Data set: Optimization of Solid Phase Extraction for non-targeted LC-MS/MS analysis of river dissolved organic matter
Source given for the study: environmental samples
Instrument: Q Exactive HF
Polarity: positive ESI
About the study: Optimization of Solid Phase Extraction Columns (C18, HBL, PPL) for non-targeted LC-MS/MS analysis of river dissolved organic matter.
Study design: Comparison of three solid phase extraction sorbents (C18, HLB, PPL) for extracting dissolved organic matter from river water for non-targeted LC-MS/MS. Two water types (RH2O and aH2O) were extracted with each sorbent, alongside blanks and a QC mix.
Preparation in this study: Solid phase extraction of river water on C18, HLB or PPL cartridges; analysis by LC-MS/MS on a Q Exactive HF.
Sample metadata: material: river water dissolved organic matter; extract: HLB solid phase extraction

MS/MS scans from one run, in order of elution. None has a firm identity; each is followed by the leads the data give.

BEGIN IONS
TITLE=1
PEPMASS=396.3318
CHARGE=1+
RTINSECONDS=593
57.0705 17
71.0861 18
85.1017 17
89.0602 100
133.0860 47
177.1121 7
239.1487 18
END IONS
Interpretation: Tentatively 2-[2-[2-[2-(2-decoxyethoxy)ethoxy]ethoxy]ethoxy]ethanol, CCCCCCCCCCOCCOCCOCCOCCOCCO or a related isomer (C20H42O6, [M+NH4]+). Class: Organooxygen compounds. Estimated probability 0.52.
Structure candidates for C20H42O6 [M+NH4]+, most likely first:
- 2-[2-[2-[2-(2-decoxyethoxy)ethoxy]ethoxy]ethoxy]ethanol, CCCCCCCCCCOCCOCCOCCOCCOCCO 52%
- CCCCC(C)CCCCOCCOCCOCCOCCOCCO 6%
- CCCCCCC(C)CCOCCOCCOCCOCCOCCO 5%
- CC(C)CCCCCCCOCCOCCOCCOCCOCCO 4%
- CCCCCC(C)CCCOCCOCCOCCOCCOCCO 4%
- something else 29%
Peak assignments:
- 57.0705: C4H9+
- 71.0861: C5H11+
- 85.1017: C6H13+
- 89.0602: C4H9O2+
- 133.0860: C6H13O3+
- 177.1121: C8H17O4+
- 239.1487: C10H23O6+

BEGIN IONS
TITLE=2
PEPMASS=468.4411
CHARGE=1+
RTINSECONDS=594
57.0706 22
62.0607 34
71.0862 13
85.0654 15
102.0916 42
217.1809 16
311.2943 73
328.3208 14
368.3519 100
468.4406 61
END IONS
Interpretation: Tentatively CCCCCCCCCCCCCCCCCC(=O)OCCN1C(C)(C)CC(O)CC1(C)C or a related isomer (C29H57NO3, [M+H]+). Class: Fatty Acyls. Estimated probability 0.70.
Structure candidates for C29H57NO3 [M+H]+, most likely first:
- CCCCCCCCCCCCCCCCCC(=O)OCCN1C(C)(C)CC(O)CC1(C)C 70%
- something else 30%
Peak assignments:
- 57.0706: C4H9+
- 62.0607: C2H8NO+
- 71.0862: C5H11+
- 85.0654: C5H9O+
- 102.0916: C5H12NO+
- 217.1809: C12H25O3+
- 311.2943: C20H39O2+
- 328.3208: C20H42NO2+
- 368.3519: C23H46NO2+
- 468.4406: precursor

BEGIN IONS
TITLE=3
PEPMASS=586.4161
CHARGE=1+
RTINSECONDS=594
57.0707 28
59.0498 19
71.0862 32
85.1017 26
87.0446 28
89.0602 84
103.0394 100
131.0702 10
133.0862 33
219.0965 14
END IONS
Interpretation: Tentatively CCCCCCCCCCOCCOCCOCCOCCOCCOCCOCCOCCOCC(=O)O or a related isomer (C28H56O11, [M+NH4]+). Class: Carboxylic acids and derivatives. Estimated probability 0.68.
Structure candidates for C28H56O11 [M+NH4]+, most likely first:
- CCCCCCCCCCOCCOCCOCCOCCOCCOCCOCCOCCOCC(=O)O 68%
- something else 32%
Peak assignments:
- 57.0707: C4H9+
- 59.0498: C3H7O+
- 71.0862: C5H11+
- 85.1017: C6H13+
- 87.0446: C4H7O2+
- 89.0602: C4H9O2+
- 103.0394: C4H7O3+
- 131.0702: C6H11O3+
- 133.0862: C6H13O3+

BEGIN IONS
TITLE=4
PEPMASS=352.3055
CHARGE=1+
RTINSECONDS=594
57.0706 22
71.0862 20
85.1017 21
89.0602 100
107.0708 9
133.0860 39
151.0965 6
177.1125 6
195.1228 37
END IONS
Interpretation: Tentatively 2-[2-[2-(2-decoxyethoxy)ethoxy]ethoxy]ethanol, CCCCCCCCCCOCCOCCOCCOCCO or a related isomer (C18H38O5, [M+NH4]+). Estimated probability 0.58.
Structure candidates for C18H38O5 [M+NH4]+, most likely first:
- 2-[2-[2-(2-decoxyethoxy)ethoxy]ethoxy]ethanol, CCCCCCCCCCOCCOCCOCCOCCO 58%
- 2-[2-[2-[2-(8-methylnonoxy)ethoxy]ethoxy]ethoxy]ethanol, CC(C)CCCCCCCOCCOCCOCCOCCO 8%
- something else 34%
Peak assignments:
- 57.0706: C4H9+
- 71.0862: C5H11+
- 85.1017: C6H13+
- 107.0708: C4H11O3+
- 151.0965: C6H15O4+
- 195.1228: C8H19O5+

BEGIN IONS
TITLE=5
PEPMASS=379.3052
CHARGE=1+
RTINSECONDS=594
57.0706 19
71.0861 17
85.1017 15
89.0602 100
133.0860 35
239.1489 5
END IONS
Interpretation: Tentatively 2-[2-[2-[2-(2-decoxyethoxy)ethoxy]ethoxy]ethoxy]ethanol, CCCCCCCCCCOCCOCCOCCOCCOCCO or a related isomer (C20H42O6, [M+H]+). Class: Organooxygen compounds. Estimated probability 0.63.
Structure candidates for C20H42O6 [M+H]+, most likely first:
- 2-[2-[2-[2-(2-decoxyethoxy)ethoxy]ethoxy]ethoxy]ethanol, CCCCCCCCCCOCCOCCOCCOCCOCCO 63%
- CCCCCCC(C)CCOCCOCCOCCOCCOCCO 3%
- something else 34%
Peak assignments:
- 57.0706: C4H9+
- 71.0861: C5H11+
- 85.1017: C6H13+
- 89.0602: C4H9O2+
- 133.0860: C6H13O3+
- 239.1489: C10H23O6+

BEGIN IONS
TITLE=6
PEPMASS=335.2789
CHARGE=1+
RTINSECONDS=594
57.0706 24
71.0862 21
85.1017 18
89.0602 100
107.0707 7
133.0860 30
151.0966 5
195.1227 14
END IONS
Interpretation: Tentatively 2-[2-[2-(2-decoxyethoxy)ethoxy]ethoxy]ethanol, CCCCCCCCCCOCCOCCOCCOCCO or a related isomer (C18H38O5, [M+H]+). Class: Organooxygen compounds. Estimated probability 0.70.
Structure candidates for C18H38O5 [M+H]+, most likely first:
- 2-[2-[2-(2-decoxyethoxy)ethoxy]ethoxy]ethanol, CCCCCCCCCCOCCOCCOCCOCCO 70%
- something else 30%
Peak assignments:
- 57.0706: C4H9+
- 71.0862: C5H11+
- 85.1017: C6H13+
- 107.0707: C4H11O3+
- 151.0966: C6H15O4+
- 195.1227: C8H19O5+

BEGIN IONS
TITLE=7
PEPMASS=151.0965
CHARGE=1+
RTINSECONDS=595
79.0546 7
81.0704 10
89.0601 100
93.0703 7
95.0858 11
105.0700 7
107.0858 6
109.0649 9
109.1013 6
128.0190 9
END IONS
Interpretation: Likely Triethylene glycol, OCCOCCOCCO (C6H14O4, [M+H]+). Class: Organooxygen compounds. Estimated probability 0.75.
Structure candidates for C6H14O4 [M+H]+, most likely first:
- Triethylene glycol, OCCOCCOCCO 75%
- something else 25%
Peak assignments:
- 79.0546: C6H7+ (H8O4 lost)
- 89.0601: C4H9O2+ (*CCOCCO)

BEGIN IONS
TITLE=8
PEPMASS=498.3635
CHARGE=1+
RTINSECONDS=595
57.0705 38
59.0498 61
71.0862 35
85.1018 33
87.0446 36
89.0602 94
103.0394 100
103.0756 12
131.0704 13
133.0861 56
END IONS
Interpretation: Tentatively CCCCCCCCCCOCCOCCOCCOCCOCCOCCOCC(=O)O or a related isomer (C24H48O9, [M+NH4]+). Estimated probability 0.59.
Structure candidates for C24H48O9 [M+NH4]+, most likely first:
- CCCCCCCCCCOCCOCCOCCOCCOCCOCCOCC(=O)O 59%
- something else 41%
Peak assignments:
- 57.0705: C4H9+
- 59.0498: C3H7O+
- 71.0862: C5H11+
- 85.1018: C6H13+
- 87.0446: C4H7O2+
- 89.0602: C4H9O2+
- 103.0394: C4H7O3+
- 103.0756: C5H11O2+
- 131.0704: C6H11O3+
- 133.0861: C6H13O3+

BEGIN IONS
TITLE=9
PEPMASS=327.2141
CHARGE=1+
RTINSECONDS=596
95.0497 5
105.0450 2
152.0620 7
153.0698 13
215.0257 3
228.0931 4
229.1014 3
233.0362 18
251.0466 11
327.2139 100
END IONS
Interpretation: Composition C16H32NaO5+; not identified further. Another ion of the same compound would help confirm this.

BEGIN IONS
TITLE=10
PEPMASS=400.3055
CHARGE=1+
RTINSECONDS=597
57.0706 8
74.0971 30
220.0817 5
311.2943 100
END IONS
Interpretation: Tentative composition C22H42NO5+. Estimated probability 0.83.
Structure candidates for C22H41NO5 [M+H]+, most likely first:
- 2-[carboxymethyl(octadecanoyl)amino]acetic acid, CCCCCCCCCCCCCCCCCC(=O)N(CC(=O)O)CC(=O)O 24%
- something else 76%
Peak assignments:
- 57.0706: C4H9+
- 74.0971: C4H12N+
- 311.2943: C20H39O2+ (C2H3NO3 lost)

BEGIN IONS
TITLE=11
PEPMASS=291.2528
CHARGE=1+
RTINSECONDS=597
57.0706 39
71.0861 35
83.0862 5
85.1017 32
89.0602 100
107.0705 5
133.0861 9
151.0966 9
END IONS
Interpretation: Tentatively 2-[2-(2-decoxyethoxy)ethoxy]ethanol, CCCCCCCCCCOCCOCCOCCO or a related isomer (C16H34O4, [M+H]+). Class: Organooxygen compounds. Estimated probability 0.54.
Structure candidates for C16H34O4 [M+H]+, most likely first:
- 2-[2-(2-decoxyethoxy)ethoxy]ethanol, CCCCCCCCCCOCCOCCOCCO 54%
- 2-[2-(2-decan-2-yloxyethoxy)ethoxy]ethanol, CCCCCCCCC(C)OCCOCCOCCO 4%
- something else 42%
Peak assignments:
- 57.0706: C4H9+
- 71.0861: C5H11+
- 83.0862: C6H11+
- 85.1017: C6H13+
- 107.0705: C4H11O3+
- 151.0966: C6H15O4+

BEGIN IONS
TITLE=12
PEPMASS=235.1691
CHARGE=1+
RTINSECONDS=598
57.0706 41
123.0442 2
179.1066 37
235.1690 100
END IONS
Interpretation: Likely 3,5-Ditert-butyl-4-hydroxybenzaldehyde, CC(C)(C)c1cc(C=O)cc(C(C)(C)C)c1O (C15H22O2, [M+H]+). Estimated probability 0.88.
Structure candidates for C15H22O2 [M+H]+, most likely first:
- 3,5-Ditert-butyl-4-hydroxybenzaldehyde, CC(C)(C)c1cc(C=O)cc(C(C)(C)C)c1O 88%
- 3,5-Di-tert-butylsalicylaldehyde, CC(C)(C)c1cc(C=O)c(O)c(C(C)(C)C)c1 6%
- something else 6%
Peak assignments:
- 57.0706: C4H9+ (*C(C)(C)C)
- 123.0442: C7H7O2+
- 179.1066: C11H15O2+ (*c1cc(C=O)cc(C(C)(C)C)c1O)
- 235.1690: precursor

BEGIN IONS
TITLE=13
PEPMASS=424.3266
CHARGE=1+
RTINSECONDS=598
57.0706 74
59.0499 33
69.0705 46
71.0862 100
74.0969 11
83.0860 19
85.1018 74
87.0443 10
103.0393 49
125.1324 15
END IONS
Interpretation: C21H46NO7+; most likely C21H42O7 as [M+NH4]+. No structure assigned. Estimated probability 0.88.
Structure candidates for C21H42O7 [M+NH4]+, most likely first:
- CCCCCCCCCCCOCCOCCOCCOCCOCC(=O)O 24%
- something else 76%
Peak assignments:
- 57.0706: C4H9+
- 59.0499: C3H7O+
- 69.0705: C5H9+
- 71.0862: C5H11+
- 83.0860: C6H11+
- 85.1018: C6H13+
- 87.0443: C4H7O2+
- 103.0393: C4H7O3+
- 125.1324: C9H17+

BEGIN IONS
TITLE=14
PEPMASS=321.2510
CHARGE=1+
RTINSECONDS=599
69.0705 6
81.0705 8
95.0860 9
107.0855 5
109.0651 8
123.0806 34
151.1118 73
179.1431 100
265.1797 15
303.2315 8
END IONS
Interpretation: Fragments with one fitting formula: 109.0651 C7H9O+, 107.0855 C8H11+, 95.0860 C7H11+.

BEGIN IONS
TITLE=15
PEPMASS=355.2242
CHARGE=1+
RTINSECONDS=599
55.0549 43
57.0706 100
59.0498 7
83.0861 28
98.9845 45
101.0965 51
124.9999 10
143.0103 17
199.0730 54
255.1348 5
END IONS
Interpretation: C16H36O6P+; most likely C16H35O6P as [M+H]+. No structure assigned. Estimated probability 0.89.
Structure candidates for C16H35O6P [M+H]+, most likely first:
- CCCCOCCOP(=O)(OCCCC)OCCOCCCC (in silico) 21%
- something else 79%
Peak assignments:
- 55.0549: C4H7+
- 57.0706: C4H9+
- 59.0498: C3H7O+
- 83.0861: C6H11+
- 98.9845: H4O4P+
- 101.0965: C6H13O+
- 124.9999: C2H6O4P+
- 143.0103: C2H8O5P+
- 199.0730: C6H16O5P+

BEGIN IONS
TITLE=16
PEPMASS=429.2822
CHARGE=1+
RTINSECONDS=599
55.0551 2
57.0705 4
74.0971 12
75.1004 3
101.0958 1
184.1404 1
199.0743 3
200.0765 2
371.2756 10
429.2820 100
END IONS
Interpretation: Tentative composition C21H42NaO7+. Another ion of the same compound would help confirm this.

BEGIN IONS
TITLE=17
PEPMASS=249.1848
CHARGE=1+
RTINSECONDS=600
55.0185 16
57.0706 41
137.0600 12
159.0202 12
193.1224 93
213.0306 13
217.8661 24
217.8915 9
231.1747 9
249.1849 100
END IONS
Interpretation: Tentatively 3',5'-Bis(tert-butyl)-4'-hydroxyacetophenone, CC(=O)c1cc(C(C)(C)C)c(O)c(C(C)(C)C)c1 or a related isomer (C16H24O2, [M+H]+). Estimated probability 0.57.
Structure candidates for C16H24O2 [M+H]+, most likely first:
- 3',5'-Bis(tert-butyl)-4'-hydroxyacetophenone, CC(=O)c1cc(C(C)(C)C)c(O)c(C(C)(C)C)c1 43%
- 3,5-ditert-butyl-2-methoxybenzaldehyde, COc1c(C=O)cc(C(C)(C)C)cc1C(C)(C)C 4%
- something else 53%
Peak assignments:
- 55.0185: C3H3O+
- 57.0706: C4H9+
- 137.0600: C8H9O2+
- 193.1224: C12H17O2+ (C4H8 lost)
- 231.1747: C16H23O+ (H2O lost)
- 249.1849: precursor

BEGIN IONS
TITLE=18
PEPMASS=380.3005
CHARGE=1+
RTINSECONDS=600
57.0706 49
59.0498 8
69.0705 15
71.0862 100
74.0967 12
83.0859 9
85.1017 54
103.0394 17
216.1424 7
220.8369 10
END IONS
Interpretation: C19H42NO6+; most likely C19H38O6 as [M+NH4]+. No structure assigned. Estimated probability 0.86.
Peak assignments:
- 57.0706: C4H9+
- 59.0498: C3H7O+
- 69.0705: C5H9+
- 71.0862: C5H11+
- 83.0859: C6H11+
- 85.1017: C6H13+
- 103.0394: C4H7O3+

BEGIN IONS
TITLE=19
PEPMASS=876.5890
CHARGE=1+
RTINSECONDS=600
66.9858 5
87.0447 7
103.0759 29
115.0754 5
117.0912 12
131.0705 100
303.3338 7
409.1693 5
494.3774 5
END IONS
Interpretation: Fragments with one fitting formula: 131.0705 C6H11O3+, 117.0912 C6H13O2+, 115.0754 C6H11O2+, 103.0759 C5H11O2+.

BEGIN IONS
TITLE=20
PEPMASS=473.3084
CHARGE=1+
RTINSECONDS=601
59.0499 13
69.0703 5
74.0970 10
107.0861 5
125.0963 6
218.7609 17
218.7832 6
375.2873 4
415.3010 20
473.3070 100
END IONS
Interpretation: Composition C23H46NaO8+; not identified further. Another ion of the same compound would help confirm this.

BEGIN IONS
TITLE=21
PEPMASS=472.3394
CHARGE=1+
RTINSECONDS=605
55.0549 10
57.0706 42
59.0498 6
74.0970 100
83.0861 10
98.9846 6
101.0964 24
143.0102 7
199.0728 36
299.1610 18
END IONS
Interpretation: Fragments with one fitting formula: 101.0964 C6H13O+, 74.0970 C4H12N+.

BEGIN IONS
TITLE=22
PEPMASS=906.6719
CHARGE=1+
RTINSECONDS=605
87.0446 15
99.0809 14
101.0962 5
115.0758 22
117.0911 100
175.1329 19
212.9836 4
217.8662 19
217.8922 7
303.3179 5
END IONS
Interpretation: Likely CC(O)COC(C)COC(C)COC(C)COC(C)COC(C)COC(C)COC(C)COC(C)COC(C)COC(C)COC(C)COC(C)COC(C)COC(C)CO (C45H92O16, [M+NH4]+). Class: Organooxygen compounds. Estimated probability 0.74.
Structure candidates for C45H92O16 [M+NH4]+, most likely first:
- CC(O)COC(C)COC(C)COC(C)COC(C)COC(C)COC(C)COC(C)COC(C)COC(C)COC(C)COC(C)COC(C)COC(C)COC(C)CO 74%
- something else 26%
Peak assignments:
- 87.0446: C4H7O2+
- 99.0809: C6H11O+
- 101.0962: C6H13O+
- 115.0758: C6H11O2+
- 117.0911: C6H13O2+
- 175.1329: C9H19O3+

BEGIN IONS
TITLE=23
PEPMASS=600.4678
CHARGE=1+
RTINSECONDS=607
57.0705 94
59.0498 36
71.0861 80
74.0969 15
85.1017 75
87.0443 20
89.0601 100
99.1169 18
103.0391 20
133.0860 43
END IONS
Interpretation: Tentatively CCCCCCCCCCOCC(C)OCC(C)OCCOCCOCCOCCOCCOCCOCCO or a related isomer (C30H62O10, [M+NH4]+). Estimated probability 0.64.
Structure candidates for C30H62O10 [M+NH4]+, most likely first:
- CCCCCCCCCCOCC(C)OCC(C)OCCOCCOCCOCCOCCOCCOCCO 64%
- Polidocanol, CCCCCCCCCCCCOCCOCCOCCOCCOCCOCCOCCOCCOCCO 7%
- something else 29%
Peak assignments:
- 57.0705: C4H9+
- 59.0498: C3H7O+
- 71.0861: C5H11+
- 85.1017: C6H13+
- 87.0443: C4H7O2+
- 89.0601: C4H9O2+
- 99.1169: C7H15+
- 103.0391: C4H7O3+
- 133.0860: C6H13O3+

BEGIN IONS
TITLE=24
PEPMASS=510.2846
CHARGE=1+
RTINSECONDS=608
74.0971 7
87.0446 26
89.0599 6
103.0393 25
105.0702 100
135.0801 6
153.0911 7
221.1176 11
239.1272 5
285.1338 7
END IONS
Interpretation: Fragments with one fitting formula: 153.0911 C9H13O2+, 105.0702 C8H9+, 103.0393 C4H7O3+, 89.0599 C4H9O2+, 87.0446 C4H7O2+.

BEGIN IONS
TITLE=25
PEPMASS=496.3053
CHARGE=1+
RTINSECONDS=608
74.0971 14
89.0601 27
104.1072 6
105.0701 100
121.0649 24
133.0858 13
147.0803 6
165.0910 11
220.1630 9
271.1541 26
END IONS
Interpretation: Fragments with one fitting formula: 147.0803 C10H11O+, 133.0858 C6H13O3+, 121.0649 C8H9O+, 105.0701 C8H9+, 104.1072 C5H14NO+, 89.0601 C4H9O2+. Often a marker: 89.0601 (polyethylene glycol unit); isomers are possible.

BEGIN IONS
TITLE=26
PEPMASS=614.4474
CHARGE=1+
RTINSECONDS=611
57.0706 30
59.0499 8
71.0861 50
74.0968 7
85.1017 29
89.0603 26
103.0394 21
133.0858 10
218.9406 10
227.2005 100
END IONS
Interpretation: Tentatively CCCCCCCCCCCC(=O)OCCOCCOCCOCCOCCOCCOCCOCCOCCO or a related isomer (C30H60O11, [M+NH4]+). Class: Fatty Acyls. Estimated probability 0.65.
Structure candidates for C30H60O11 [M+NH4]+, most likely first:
- CCCCCCCCCCCC(=O)OCCOCCOCCOCCOCCOCCOCCOCCOCCO 65%
- something else 35%
Peak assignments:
- 57.0706: C4H9+
- 59.0499: C3H7O+
- 71.0861: C5H11+
- 85.1017: C6H13+
- 89.0603: C4H9O2+
- 103.0394: C4H7O3+
- 133.0858: C6H13O3+
- 227.2005: C14H27O2+

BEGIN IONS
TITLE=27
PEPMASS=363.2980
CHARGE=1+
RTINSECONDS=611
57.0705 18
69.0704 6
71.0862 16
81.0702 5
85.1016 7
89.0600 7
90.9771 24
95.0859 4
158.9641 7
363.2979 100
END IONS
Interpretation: C20H40N2NaO2+; most likely C20H40N2O2 as [M+Na]+. No structure assigned. Another ion of the same compound would help confirm this. Estimated probability 0.86.
Peak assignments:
- 57.0705: C4H9+
- 69.0704: C5H9+
- 71.0862: C5H11+
- 81.0702: C6H9+
- 85.1016: C6H13+
- 95.0859: C7H11+
- 363.2979: precursor

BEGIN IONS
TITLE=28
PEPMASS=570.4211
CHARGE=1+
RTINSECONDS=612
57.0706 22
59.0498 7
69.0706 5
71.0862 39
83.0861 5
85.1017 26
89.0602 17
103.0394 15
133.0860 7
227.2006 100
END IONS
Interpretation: [M+NH4]+ of C28H56O10; probably CCCCCCCCCCCC(=O)OCCOCCOCCOCCOCCOCCOCCOCCO or a near isomer. This scan alone may not settle the call. Estimated probability 0.72.
Structure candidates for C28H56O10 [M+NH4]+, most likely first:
- CCCCCCCCCCCC(=O)OCCOCCOCCOCCOCCOCCOCCOCCO 72%
- something else 28%
Peak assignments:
- 57.0706: C4H9+
- 59.0498: C3H7O+
- 69.0706: C5H9+
- 71.0862: C5H11+
- 83.0861: C6H11+
- 85.1017: C6H13+
- 89.0602: C4H9O2+
- 103.0394: C4H7O3+
- 133.0860: C6H13O3+
- 227.2006: C14H27O2+

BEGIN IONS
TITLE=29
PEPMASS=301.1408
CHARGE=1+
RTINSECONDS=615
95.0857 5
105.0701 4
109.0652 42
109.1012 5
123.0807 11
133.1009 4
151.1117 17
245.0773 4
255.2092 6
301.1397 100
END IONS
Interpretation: Tentative composition C16H22NaO4+. Estimated probability 0.51.
Peak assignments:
- 95.0857: C7H11+
- 105.0701: C8H9+
- 109.0652: C7H9O+
- 109.1012: C8H13+
- 123.0807: C8H11O+
- 133.1009: C10H13+
- 151.1117: C10H15O+
- 301.1397: precursor

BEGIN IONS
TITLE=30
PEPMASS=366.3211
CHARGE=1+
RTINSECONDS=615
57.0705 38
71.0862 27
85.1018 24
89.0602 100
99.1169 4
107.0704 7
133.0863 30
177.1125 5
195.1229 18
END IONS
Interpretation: Tentatively 2-[2-[2-(2-undecoxyethoxy)ethoxy]ethoxy]ethanol, CCCCCCCCCCCOCCOCCOCCOCCO or a related isomer (C19H40O5, [M+NH4]+). Estimated probability 0.67.
Structure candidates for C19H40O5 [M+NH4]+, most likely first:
- 2-[2-[2-(2-undecoxyethoxy)ethoxy]ethoxy]ethanol, CCCCCCCCCCCOCCOCCOCCOCCO 67%
- something else 33%
Peak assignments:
- 57.0705: C4H9+
- 71.0862: C5H11+
- 85.1018: C6H13+
- 99.1169: C7H15+
- 107.0704: C4H11O3+
- 195.1229: C8H19O5+

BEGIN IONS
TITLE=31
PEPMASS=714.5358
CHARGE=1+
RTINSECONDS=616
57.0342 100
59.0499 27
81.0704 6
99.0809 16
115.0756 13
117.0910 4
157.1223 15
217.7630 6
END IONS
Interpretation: Tentative composition C36H76NO12+. Estimated probability 0.57.
Structure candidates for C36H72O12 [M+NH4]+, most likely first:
- C=CCOCC(C)OCC(C)OCC(C)OCC(C)OCC(C)OCC(C)OCC(C)OCC(C)OCC(C)OCC(C)OCC(C)O (in silico) 14%
- something else 86%
Peak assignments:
- 57.0342: C3H5O+
- 59.0499: C3H7O+
- 81.0704: C6H9+
- 99.0809: C6H11O+
- 115.0756: C6H11O2+
- 117.0910: C6H13O2+
- 157.1223: C9H17O2+

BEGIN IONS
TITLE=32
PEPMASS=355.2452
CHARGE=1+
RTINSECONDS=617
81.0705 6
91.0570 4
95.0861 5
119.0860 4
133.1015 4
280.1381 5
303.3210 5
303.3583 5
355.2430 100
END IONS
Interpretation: Reads as siloxane background ion. This scan alone may not settle the call. Estimated probability 0.93.

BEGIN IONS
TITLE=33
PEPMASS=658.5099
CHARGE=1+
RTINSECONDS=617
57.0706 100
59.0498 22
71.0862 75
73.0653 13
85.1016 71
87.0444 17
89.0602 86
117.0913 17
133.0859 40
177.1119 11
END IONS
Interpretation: Tentatively C13-Alcohol-10-ethoxylate, CCCCCCCCCCCCCOCCOCCOCCOCCOCCOCCOCCOCCOCCOCCO or a related isomer (C33H68O11, [M+NH4]+). Class: Organooxygen compounds. Estimated probability 0.52.
Structure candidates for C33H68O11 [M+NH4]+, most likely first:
- C13-Alcohol-10-ethoxylate, CCCCCCCCCCCCCOCCOCCOCCOCCOCCOCCOCCOCCOCCOCCO 19%
- CCCCCCCCCCOCC(C)OCC(C)OCC(C)OCCOCCOCCOCCOCCOCCOCCO 4%
- CCCCCCCCCCCCOCC(C)OCCOCCOCCOCCOCCOCCOCCOCCOCCO (in silico) 3%
- CCCCCCCCCCCOCC(C)OCC(C)OCCOCCOCCOCCOCCOCCOCCOCCO (in silico) 3%
- something else 71%
Peak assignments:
- 57.0706: C4H9+
- 59.0498: C3H7O+
- 71.0862: C5H11+
- 73.0653: C4H9O+
- 85.1016: C6H13+
- 87.0444: C4H7O2+
- 89.0602: C4H9O2+
- 117.0913: C6H13O2+
- 133.0859: C6H13O3+
- 177.1119: C8H17O4+

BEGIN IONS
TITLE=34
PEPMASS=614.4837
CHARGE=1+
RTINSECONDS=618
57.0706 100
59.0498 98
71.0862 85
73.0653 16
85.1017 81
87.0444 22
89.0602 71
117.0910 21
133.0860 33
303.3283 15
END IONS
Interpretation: Tentatively CCCCCCCCCCCCCOCCOCCOCCOCCOCCOCCOCCOCCOCCO or a related isomer (C31H64O10, [M+NH4]+). Class: Organooxygen compounds. Estimated probability 0.52.
Structure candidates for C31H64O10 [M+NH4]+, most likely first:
- CCCCCCCCCCCCCOCCOCCOCCOCCOCCOCCOCCOCCOCCO 9%
- CCCCCCCCCCOCC(C)OCC(C)OCC(C)OCCOCCOCCOCCOCCOCCO 7%
- CCCCCCCOCC(C)OCC(C)OCC(C)OCC(C)OCC(C)OCC(C)OCCOCCOCCO (in silico) 5%
- something else 79%
Peak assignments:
- 57.0706: C4H9+
- 59.0498: C3H7O+
- 71.0862: C5H11+
- 73.0653: C4H9O+
- 85.1017: C6H13+
- 87.0444: C4H7O2+
- 89.0602: C4H9O2+
- 117.0910: C6H13O2+
- 133.0860: C6H13O3+
